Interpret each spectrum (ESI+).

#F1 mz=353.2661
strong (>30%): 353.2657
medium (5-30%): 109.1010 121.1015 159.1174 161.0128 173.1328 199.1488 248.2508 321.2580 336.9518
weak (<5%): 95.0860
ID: By mass alone: 121.1015 C9H13+, 109.1010 C8H13+, 95.0860 C7H11+. RT 361 s.

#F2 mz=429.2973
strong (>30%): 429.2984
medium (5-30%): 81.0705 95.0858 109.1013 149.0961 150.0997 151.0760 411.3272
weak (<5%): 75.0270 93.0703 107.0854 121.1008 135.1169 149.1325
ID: Likely formula C25H42O4 ([M+Na]+, ion C25H42NaO4+). RT 362 s.
Assigned peaks: m/z 81.0705 C6H9+; m/z 93.0703 C7H9+; m/z 95.0858 C7H11+; m/z 107.0854 C8H11+; m/z 109.1013 C8H13+; m/z 121.1008 C9H13+; m/z 135.1169 C10H15+; m/z 149.0961 C10H13O+; m/z 149.1325 C11H17+; m/z 151.0760 C9H11O2+; m/z 429.2984 C25H42NaO4+ (precursor)

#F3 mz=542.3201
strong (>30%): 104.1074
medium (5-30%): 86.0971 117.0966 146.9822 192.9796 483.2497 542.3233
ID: Likely formula C26H50NO7P ([M+Na]+, ion C26H50NNaO7P+). RT 363 s.
Assigned peaks: m/z 86.0971 C5H12N+; m/z 104.1074 C5H14NO+; m/z 146.9822 C2H5NaO4P+; m/z 483.2497 C23H41NaO7P+ (loss of C3H9N); m/z 542.3233 C26H50NNaO7P+ (precursor)

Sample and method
Source: Rattus norvegicus
Mass spectrometer: Q Exactive
Extract: methanol-water methanol-water (1:1)
Latitude and longitude as deposited: 42.06 N, 87.67 W
Material: feces
Treatment: prebiotic diet (GOS and polydextrose)
Time: time point 2
Method: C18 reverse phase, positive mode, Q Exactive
Strain: Sprague Dawley
Project: ONR Primary - Stool and Plasma
Tags: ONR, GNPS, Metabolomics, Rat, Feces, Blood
